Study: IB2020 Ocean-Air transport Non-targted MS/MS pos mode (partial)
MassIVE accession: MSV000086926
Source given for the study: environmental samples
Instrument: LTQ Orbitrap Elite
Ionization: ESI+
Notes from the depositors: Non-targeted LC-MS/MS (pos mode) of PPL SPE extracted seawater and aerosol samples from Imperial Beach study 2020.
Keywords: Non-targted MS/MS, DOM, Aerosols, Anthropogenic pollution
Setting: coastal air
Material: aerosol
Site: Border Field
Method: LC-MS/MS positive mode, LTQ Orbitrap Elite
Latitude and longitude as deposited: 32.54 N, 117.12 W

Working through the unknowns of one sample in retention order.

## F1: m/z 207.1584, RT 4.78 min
mz 89.0592, h 1000, assignment C4H9O2+;
mz 133.0854, h 254, assignment C6H13O3+;
mz 151.0960, h 196, assignment C6H15O4+;
mz 165.0905, h 179;
mz 101.0956, h 151, assignment C6H13O+;
mz 189.0901, h 85;
mz 107.0698, h 84, assignment C4H11O3+;
mz 83.0851, h 74, assignment C6H11+;
mz 161.0955, h 70;
mz 179.0700, h 65;
mz 145.1220, h 63, assignment C8H17O2+;
mz 57.0702, h 45, assignment C4H9+;
mz 179.1059, h 44;
mz 123.0802, h 37;
mz 189.0537, h 36;
mz 147.0804, h 36;
mz 189.1261, h 35;
mz 175.0386, h 34;
mz 55.0547, h 33;
mz 149.0956, h 31;
mz 161.0596, h 30;
mz 147.0440, h 26
ID: Tentatively Triethylene glycol monobutyl ether, CCCCOCCOCCOCCO (C10H22O4, [M+H]+). Likely class: Organooxygen compounds.
Candidates for C10H22O4 [M+H]+, with the chance of each: Triethylene glycol monobutyl ether, CCCCOCCOCCOCCO 64%; other 36%

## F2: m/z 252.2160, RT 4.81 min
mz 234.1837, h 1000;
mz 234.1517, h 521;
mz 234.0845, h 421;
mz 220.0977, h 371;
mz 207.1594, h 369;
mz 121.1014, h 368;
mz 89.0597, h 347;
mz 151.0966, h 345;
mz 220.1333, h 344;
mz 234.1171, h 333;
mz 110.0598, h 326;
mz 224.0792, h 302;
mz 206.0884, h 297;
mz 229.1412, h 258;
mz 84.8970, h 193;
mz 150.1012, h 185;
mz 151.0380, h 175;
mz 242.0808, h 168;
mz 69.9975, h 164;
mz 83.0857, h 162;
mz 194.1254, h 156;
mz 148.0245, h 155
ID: Composition C12H30NO4+; not identified further. This scan alone may not settle the call.

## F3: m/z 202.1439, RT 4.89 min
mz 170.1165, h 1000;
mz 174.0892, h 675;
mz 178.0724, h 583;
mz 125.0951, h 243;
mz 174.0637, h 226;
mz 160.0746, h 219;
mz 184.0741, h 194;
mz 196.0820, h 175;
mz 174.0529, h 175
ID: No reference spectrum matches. Formula: undetermined. Small ions: 170.1165 C9H16NO2+, 125.0951 C8H13O+.

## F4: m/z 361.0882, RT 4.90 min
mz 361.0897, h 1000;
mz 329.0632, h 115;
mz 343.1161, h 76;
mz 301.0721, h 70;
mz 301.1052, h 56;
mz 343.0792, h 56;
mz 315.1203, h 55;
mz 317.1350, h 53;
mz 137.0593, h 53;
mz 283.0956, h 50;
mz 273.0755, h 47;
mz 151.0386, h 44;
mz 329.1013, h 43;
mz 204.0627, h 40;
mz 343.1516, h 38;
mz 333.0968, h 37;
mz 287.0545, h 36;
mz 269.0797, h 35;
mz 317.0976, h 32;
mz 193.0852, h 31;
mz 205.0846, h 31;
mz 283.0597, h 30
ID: Ion formula probably C16H18NaO8+.

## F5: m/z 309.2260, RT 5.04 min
mz 59.0495, h 1000, assignment C3H7O+;
mz 117.0904, h 736, assignment C6H13O2+;
mz 291.1556, h 249;
mz 59.0464, h 180;
mz 281.0801, h 137;
mz 249.1093, h 121;
mz 175.1323, h 113, assignment C9H19O3+;
mz 263.1249, h 101;
mz 291.1210, h 86;
mz 277.1064, h 84;
mz 231.1014, h 74;
mz 99.0796, h 73, assignment C6H11O+;
mz 263.0681, h 65;
mz 291.2114, h 59;
mz 265.1401, h 58;
mz 115.0748, h 58, assignment C6H11O2+;
mz 259.0952, h 57;
mz 179.0695, h 56;
mz 291.0622, h 56;
mz 281.1170, h 55;
mz 231.0641, h 54;
mz 203.1050, h 53
ID: Tentatively PPG (5), CC(O)COC(C)COC(C)COC(C)COC(C)CO or a related isomer (C15H32O6, [M+H]+).
Candidates for C15H32O6 [M+H]+, with the chance of each: PPG (5), CC(O)COC(C)COC(C)COC(C)COC(C)CO 32%; CC(O)COCC(C)OC(C)COCC(C)OC(C)CO 7%; CC(O)COC(C)COCC(C)OCC(C)OCC(C)O 4%; other 57%

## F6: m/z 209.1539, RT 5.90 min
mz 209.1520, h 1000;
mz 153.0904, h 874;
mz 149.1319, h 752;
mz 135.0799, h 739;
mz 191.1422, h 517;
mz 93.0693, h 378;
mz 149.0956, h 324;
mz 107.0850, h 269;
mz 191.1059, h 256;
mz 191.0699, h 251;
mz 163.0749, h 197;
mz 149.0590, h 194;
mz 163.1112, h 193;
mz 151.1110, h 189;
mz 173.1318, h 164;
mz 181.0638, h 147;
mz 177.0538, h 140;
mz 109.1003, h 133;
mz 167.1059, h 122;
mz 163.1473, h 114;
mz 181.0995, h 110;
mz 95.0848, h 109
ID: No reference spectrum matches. Formula: undetermined. Losses from the precursor: H2O to 191.1422, C2H6O to 163.1112, C4H8 to 153.0904, C2H4O2 to 149.1319. Small ions: 167.1059 C10H15O2+, 163.1473 C12H19+, 163.1112 C11H15O+, 153.0904 C9H13O2+, 151.1110 C10H15O+, 149.1319 C11H17+, 149.0956 C10H13O+, 135.0799 C9H11O+, 109.1003 C8H13+, 107.0850 C8H11+, 95.0848 C7H11+, 93.0693 C7H9+.

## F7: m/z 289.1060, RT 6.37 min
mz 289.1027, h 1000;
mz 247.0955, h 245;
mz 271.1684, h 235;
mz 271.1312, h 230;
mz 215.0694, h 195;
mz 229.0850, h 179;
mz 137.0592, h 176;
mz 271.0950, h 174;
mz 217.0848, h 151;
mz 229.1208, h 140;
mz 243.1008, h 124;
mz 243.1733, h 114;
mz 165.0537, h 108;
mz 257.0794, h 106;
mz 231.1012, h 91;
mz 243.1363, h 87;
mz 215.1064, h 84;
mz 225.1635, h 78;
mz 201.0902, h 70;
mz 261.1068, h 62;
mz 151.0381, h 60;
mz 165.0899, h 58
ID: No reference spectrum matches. Formula: undetermined. Losses from the precursor: H2O to 271.0950, C2H2O to 247.0955, CH2O2 to 243.1008, C2H4O2 to 229.0850. Small ions: 151.0381 C8H7O3+, 137.0592 C8H9O2+.

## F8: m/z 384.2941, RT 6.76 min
mz 59.0494, h 1000, assignment C3H7O+;
mz 89.0593, h 917, assignment C4H9O2+;
mz 159.1371, h 599, assignment C9H19O2+;
mz 133.0851, h 575, assignment C6H13O3+;
mz 115.1109, h 494, assignment C7H15O+;
mz 177.1109, h 399, assignment C8H17O4+;
mz 103.0746, h 311, assignment C5H11O2+;
mz 137.0591, h 297, assignment C8H9O2+;
mz 324.1283, h 279;
mz 109.1003, h 260, assignment C8H13+;
mz 348.2137, h 252;
mz 269.9261, h 200;
mz 151.0744, h 194, assignment C9H11O2+;
mz 173.1179, h 192
ID: Likely formula C18H38O7 ([M+NH4]+, ion C18H42NO7+). Likely class: Organooxygen compounds. This scan alone may not settle the call.

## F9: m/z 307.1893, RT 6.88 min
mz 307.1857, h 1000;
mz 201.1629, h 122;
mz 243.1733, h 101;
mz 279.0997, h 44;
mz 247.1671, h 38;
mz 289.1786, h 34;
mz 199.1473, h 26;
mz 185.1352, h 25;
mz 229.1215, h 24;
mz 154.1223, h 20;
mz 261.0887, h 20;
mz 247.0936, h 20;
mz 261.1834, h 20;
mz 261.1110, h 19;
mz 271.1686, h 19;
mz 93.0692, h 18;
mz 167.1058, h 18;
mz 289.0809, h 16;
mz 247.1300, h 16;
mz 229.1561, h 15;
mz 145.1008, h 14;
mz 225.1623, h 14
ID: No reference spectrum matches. Formula: undetermined. Losses from the precursor: H2O to 289.1786, CH2O2 to 261.1834, C2H4O2 to 247.1671, CH2O2 + H2O to 243.1733. Small ions: 154.1223 C9H16NO+, 145.1008 C11H13+, 93.0692 C7H9+.

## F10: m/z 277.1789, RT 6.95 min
mz 277.1791, h 1000, assignment C17H25O3+ precursor;
mz 231.1739, h 566, assignment C16H23O+;
mz 123.0801, h 179, assignment C8H11O+;
mz 213.1634, h 138, assignment C16H21+;
mz 109.0644, h 73, assignment C7H9O+;
mz 121.1009, h 55, assignment C9H13+;
mz 167.1063, h 51, assignment C10H15O2+;
mz 259.1689, h 41, assignment C17H23O2+;
mz 232.1772, h 36;
mz 97.0644, h 32, assignment C6H9O+;
mz 139.1115, h 29, assignment C9H15O+;
mz 173.1320, h 26, assignment C13H17+;
mz 149.0958, h 26, assignment C10H13O+;
mz 111.0801, h 25, assignment C7H11O+;
mz 121.0645, h 20;
mz 131.0852, h 18;
mz 203.1428, h 13;
mz 157.1009, h 12
ID: Tentatively 13-Keto-8(14)-Podocarpen-18-oic acid, CC1(C(=O)O)CCCC2(C)C3CCC(=O)C=C3CCC12 (C17H24O3, [M+H]+).
Candidates for C17H24O3 [M+H]+, with the chance of each: 13-Keto-8(14)-Podocarpen-18-oic acid, CC1(C(=O)O)CCCC2(C)C3CCC(=O)C=C3CCC12 59%; CC1(C(=O)O)CCC2C(CCC3=CC(=O)CCC32C)C1 4%; CC(C)=C1CC(C)(C(=O)O)C23CCCC12CC(=O)CC3 3%; other 34%

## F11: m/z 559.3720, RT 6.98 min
mz 559.3716, h 1000, assignment C32H51N2O6+ precursor;
mz 541.3610, h 251, assignment C32H49N2O5+;
mz 542.3643, h 78;
mz 523.3516, h 7
ID: Ion formula probably C32H51N2O6+.
Candidates for C32H50N2O6 [M+H]+, with the chance of each: CC1CC(C)CC(C)C(O)C(C#N)=CC=CCC(C2CCCC2C(=O)N2CCOCC2)OC(=O)CC(O)C(C)C1 12%; CC1(C)CC(C(CC(=O)O)NC(=O)CON=C2C=C3CCC4C(CCC5(C)C4CCC5(C)O)C3(C)CC2)CCO1 4%; other 84%

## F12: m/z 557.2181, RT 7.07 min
mz 281.0984, h 1000, assignment C12H18NaO6+;
mz 557.2179, h 919, assignment C24H38NaO13+ precursor;
mz 367.1348, h 901, assignment C16H24NaO8+;
mz 299.1089, h 706, assignment C12H20NaO7+;
mz 385.1453, h 512, assignment C16H26NaO9+;
mz 453.1712, h 405, assignment C20H30NaO10+;
mz 471.1816, h 329, assignment C20H32NaO11+;
mz 195.0620, h 285, assignment C8H12NaO4+;
mz 213.0725, h 190, assignment C8H14NaO5+;
mz 368.1381, h 144;
mz 282.1018, h 113;
mz 300.1125, h 91;
mz 386.1486, h 89;
mz 454.1746, h 83;
mz 472.1852, h 73;
mz 196.0655, h 23
ID: Likely CC(O)CC(=O)OC(C)CC(=O)OC(C)CC(=O)OC(C)CC(=O)OC(C)CC(=O)OC(C)CC(=O)O (C24H38O13, [M+Na]+). Likely class: Carboxylic acids and derivatives.
Candidates for C24H38O13 [M+Na]+, with the chance of each: CC(O)CC(=O)OC(C)CC(=O)OC(C)CC(=O)OC(C)CC(=O)OC(C)CC(=O)OC(C)CC(=O)O 79%; other 21%

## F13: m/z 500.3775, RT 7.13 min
mz 117.0904, h 1000, assignment C6H13O2+;
mz 59.0498, h 445, assignment C3H7O+;
mz 175.1322, h 343, assignment C9H19O3+;
mz 59.0468, h 164;
mz 115.0749, h 102, assignment C6H11O2+;
mz 233.1745, h 75, assignment C12H25O4+;
mz 99.0802, h 63, assignment C6H11O+;
mz 101.0960, h 52, assignment C6H13O+;
mz 135.1019, h 35;
mz 57.0343, h 35;
mz 157.1225, h 30;
mz 251.1857, h 30;
mz 152.0232, h 27;
mz 470.7650, h 23
ID: Likely PPG (8), CC(O)COC(C)COC(C)COC(C)COC(C)COC(C)COC(C)COC(C)CO (C24H50O9, [M+NH4]+). Likely class: Organooxygen compounds.
Candidates for C24H50O9 [M+NH4]+, with the chance of each: PPG (8), CC(O)COC(C)COC(C)COC(C)COC(C)COC(C)COC(C)COC(C)CO 85%; other 15%

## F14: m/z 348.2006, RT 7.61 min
mz 113.0592, h 1000, assignment C6H9O2+;
mz 256.2629, h 38;
mz 119.0853, h 30
ID: Tentatively Tetraethylene glycol dimethacrylate, C=C(C)C(=O)OCCOCCOCCOCCOC(=O)C(=C)C (C16H26O7, [M+NH4]+).
Candidates for C16H26O7 [M+NH4]+, with the chance of each: Tetraethylene glycol dimethacrylate, C=C(C)C(=O)OCCOCCOCCOCCOC(=O)C(=C)C 50%; other 50%

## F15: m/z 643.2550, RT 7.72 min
mz 367.1349, h 1000, assignment C16H24NaO8+;
mz 281.0985, h 815, assignment C12H18NaO6+;
mz 385.1454, h 598, assignment C16H26NaO9+;
mz 453.1713, h 539, assignment C20H30NaO10+;
mz 643.2544, h 497, assignment C28H44NaO15+ precursor;
mz 299.1090, h 368, assignment C12H20NaO7+;
mz 471.1820, h 314, assignment C20H32NaO11+;
mz 539.2076, h 245, assignment C24H36NaO12+;
mz 195.0621, h 206, assignment C8H12NaO4+;
mz 557.2182, h 194, assignment C24H38NaO13+;
mz 368.1383, h 155;
mz 213.0725, h 117, assignment C8H14NaO5+;
mz 454.1751, h 117;
mz 386.1488, h 94;
mz 282.1020, h 94;
mz 472.1852, h 70;
mz 540.2110, h 64;
mz 558.2213, h 48;
mz 300.1122, h 42
ID: Likely CC(O)CC(=O)OC(C)CC(=O)OC(C)CC(=O)OC(C)CC(=O)OC(C)CC(=O)OC(C)CC(=O)OC(C)CC(=O)O (C28H44O15, [M+Na]+). Likely class: Carboxylic acids and derivatives.
Candidates for C28H44O15 [M+Na]+, with the chance of each: CC(O)CC(=O)OC(C)CC(=O)OC(C)CC(=O)OC(C)CC(=O)OC(C)CC(=O)OC(C)CC(=O)OC(C)CC(=O)O 80%; other 20%

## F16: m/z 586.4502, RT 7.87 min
mz 117.0904, h 1000, assignment C6H13O2+;
mz 59.0498, h 472, assignment C3H7O+;
mz 175.1323, h 299, assignment C9H19O3+;
mz 225.1839, h 291, assignment C14H25O2+;
mz 59.0468, h 167;
mz 115.0747, h 146, assignment C6H11O2+;
mz 133.0851, h 115, assignment C6H13O3+;
mz 181.1577, h 100, assignment C12H21O+;
mz 87.0435, h 99, assignment C4H7O2+;
mz 157.1214, h 95, assignment C9H17O2+;
mz 89.0590, h 93, assignment C4H9O2+;
mz 99.0804, h 92, assignment C6H11O+;
mz 243.1959, h 89;
mz 233.1747, h 73;
mz 163.1476, h 73, assignment C12H19+;
mz 200.2365, h 70, assignment C13H30N+;
mz 57.0342, h 56, assignment C3H5O+;
mz 101.0961, h 47, assignment C6H13O+;
mz 506.3058, h 36;
mz 177.1111, h 29;
mz 287.2210, h 28;
mz 280.8557, h 28
ID: Likely formula C29H60O10 ([M+NH4]+, ion C29H64NO10+).
Candidates for C29H60O10 [M+NH4]+, with the chance of each: CCOCC(C)OCC(C)OCC(C)OCC(C)OCC(C)OCC(C)OCC(C)OCC(C)OCC(C)O 7%; CCOC(C)COC(C)COC(C)COC(C)COC(C)COC(C)COC(C)COC(C)COC(C)CO 7%; other 86%

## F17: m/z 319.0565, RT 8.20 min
mz 319.0565, h 1000, assignment C10H20N2NaO2S3+ precursor;
mz 187.0089, h 462;
mz 100.0751, h 124, assignment C5H10NO+;
mz 255.1128, h 105, assignment C10H20N2NaO2S+;
mz 188.0168, h 93, assignment C5H11NNaOS2+;
mz 155.0370, h 50;
mz 154.0292, h 21, assignment C5H9NNaOS+;
mz 248.0198, h 20, assignment C7H15NNaOS3+;
mz 218.9807, h 12;
mz 72.0439, h 12;
mz 95.0700, h 10
ID: Likely formula C10H20N2O2S3 ([M+Na]+, ion C10H20N2NaO2S3+).
Candidates for C10H20N2O2S3 [M+Na]+, with the chance of each: CCN(CC)C(=O)SSSC(=O)N(CC)CC (in silico) 20%; other 80%

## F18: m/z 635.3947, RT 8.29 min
mz 635.3920, h 1000, assignment C30H60NaO12+ precursor;
mz 563.3735, h 244, assignment C27H56NaO10+;
mz 564.3764, h 61;
mz 345.1857, h 7;
mz 287.1453, h 7
ID: Likely formula C30H60O12 ([M+Na]+, ion C30H60NaO12+). Another ion of the same compound would help confirm this.

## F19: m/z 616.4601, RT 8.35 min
mz 117.0903, h 1000, assignment C6H13O2+;
mz 59.0494, h 773, assignment C3H7O+;
mz 175.1317, h 279, assignment C9H19O3+;
mz 118.0938, h 245;
mz 115.0748, h 130, assignment C6H11O2+;
mz 59.0464, h 117;
mz 176.1347, h 106;
mz 89.0592, h 97, assignment C4H9O2+;
mz 60.0527, h 92;
mz 133.0847, h 77, assignment C6H13O3+;
mz 233.1738, h 61, assignment C12H25O4+;
mz 57.0338, h 60, assignment C3H5O+;
mz 99.0794, h 55, assignment C6H11O+
ID: Tentatively PPG (10), CC(O)COC(C)COC(C)COC(C)COC(C)COC(C)COC(C)COC(C)COC(C)COC(C)CO (C30H62O11, [M+NH4]+). Likely class: Organooxygen compounds.
Candidates for C30H62O11 [M+NH4]+, with the chance of each: PPG (10), CC(O)COC(C)COC(C)COC(C)COC(C)COC(C)COC(C)COC(C)COC(C)COC(C)CO 64%; CC(O)COC(C)COC(C)COC(C)COC(C)COCC(C)OCC(C)OCC(C)OCC(C)OCC(C)O 7%; other 29%

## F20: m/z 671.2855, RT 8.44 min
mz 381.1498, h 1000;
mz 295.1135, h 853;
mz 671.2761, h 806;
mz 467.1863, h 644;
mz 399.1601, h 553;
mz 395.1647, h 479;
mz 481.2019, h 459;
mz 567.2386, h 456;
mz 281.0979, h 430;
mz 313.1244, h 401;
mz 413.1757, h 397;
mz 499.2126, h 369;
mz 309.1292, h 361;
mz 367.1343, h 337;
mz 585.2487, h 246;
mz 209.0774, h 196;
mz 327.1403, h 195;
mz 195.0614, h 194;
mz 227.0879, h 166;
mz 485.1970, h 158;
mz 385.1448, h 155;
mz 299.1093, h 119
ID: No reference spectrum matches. Tentative formulas, best first: C30H48NaO15+ (score 0.28, explains 94%).

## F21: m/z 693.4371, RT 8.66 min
mz 693.4366, h 1000, assignment C33H66NaO13+ precursor;
mz 621.4156, h 190, assignment C30H62NaO11+;
mz 622.4198, h 58;
mz 345.1883, h 8, assignment C17H29O7+;
mz 563.3688, h 7
ID: Ion formula probably C33H66NaO13+.
Candidates for C33H66O13 [M+Na]+, with the chance of each: CC(O)COC(C)COC(C)COC(C)COC(C)COC(C)COC(C)COC(C)COC(C)COC(C)COCCC(=O)O 49%; other 51%

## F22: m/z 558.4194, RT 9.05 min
mz 89.0592, h 1000, assignment C4H9O2+;
mz 133.0853, h 785, assignment C6H13O3+;
mz 71.0853, h 226, assignment C5H11+;
mz 177.1105, h 217, assignment C8H17O4+;
mz 117.0900, h 148, assignment C6H13O2+;
mz 85.1007, h 131, assignment C6H13+;
mz 107.0692, h 122, assignment C4H11O3+;
mz 87.0437, h 104, assignment C4H7O2+;
mz 112.9251, h 83;
mz 437.6610, h 75;
mz 63.0773, h 74;
mz 440.8446, h 73;
mz 511.5199, h 72;
mz 95.9914, h 72;
mz 58.0218, h 71;
mz 97.9365, h 69;
mz 551.7628, h 67;
mz 89.9107, h 62
ID: Tentatively CCCCCCCCCOCCOCCOCCOCCOCCOCCOCCOCCOCCO (C27H56O10, [M+NH4]+). Likely class: Organooxygen compounds.
Candidates for C27H56O10 [M+NH4]+, with the chance of each: CCCCCCCCCOCCOCCOCCOCCOCCOCCOCCOCCOCCO 52%; other 48%
